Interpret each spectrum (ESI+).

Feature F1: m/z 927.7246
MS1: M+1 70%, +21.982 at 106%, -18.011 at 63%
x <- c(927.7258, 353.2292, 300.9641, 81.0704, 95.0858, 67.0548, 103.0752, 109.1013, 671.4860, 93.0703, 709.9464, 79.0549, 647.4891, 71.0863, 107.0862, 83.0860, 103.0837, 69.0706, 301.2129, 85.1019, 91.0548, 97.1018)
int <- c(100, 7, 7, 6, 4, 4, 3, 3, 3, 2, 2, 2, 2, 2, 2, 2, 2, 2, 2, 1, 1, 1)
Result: Likely formula C55H100O9 ([M+Na]+, ion C55H100NaO9+). RT 625 s. Collision energy 40.
Assigned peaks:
- 67.0548: C5H7+
- 69.0706: C5H9+
- 71.0863: C5H11+
- 79.0549: C6H7+
- 81.0704: C6H9+
- 83.0860: C6H11+
- 85.1019: C6H13+
- 91.0548: C7H7+
- 93.0703: C7H9+
- 95.0858: C7H11+
- 97.1018: C7H13+
- 103.0752: C5H11O2+
- 107.0862: C8H11+
- 109.1013: C8H13+
- 671.4860: C39H68NaO7+
- 927.7258: precursor

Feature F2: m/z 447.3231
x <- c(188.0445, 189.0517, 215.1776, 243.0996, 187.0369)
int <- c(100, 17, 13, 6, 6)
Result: Tentative composition C29H44NaO2+. This ion alone may not settle the call. The spectrum may be mixed. RT 625 s. Collision energy 40.

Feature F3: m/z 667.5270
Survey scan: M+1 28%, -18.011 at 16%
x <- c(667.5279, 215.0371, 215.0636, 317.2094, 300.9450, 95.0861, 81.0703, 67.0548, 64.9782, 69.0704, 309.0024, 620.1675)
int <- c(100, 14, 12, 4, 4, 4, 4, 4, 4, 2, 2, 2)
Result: By mass alone: 95.0861 C7H11+, 81.0703 C6H9+, 69.0704 C5H9+, 67.0548 C5H7+. RT 625 s. Collision energy 40.

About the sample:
Species: Triticum aestivum
Instrument: Thermo Q Exactive HF-X Orbitrap
Method: positive polarity, C18
Material: grain
Strain: Zhengmai 7698
Extract: 80% methanol
Sample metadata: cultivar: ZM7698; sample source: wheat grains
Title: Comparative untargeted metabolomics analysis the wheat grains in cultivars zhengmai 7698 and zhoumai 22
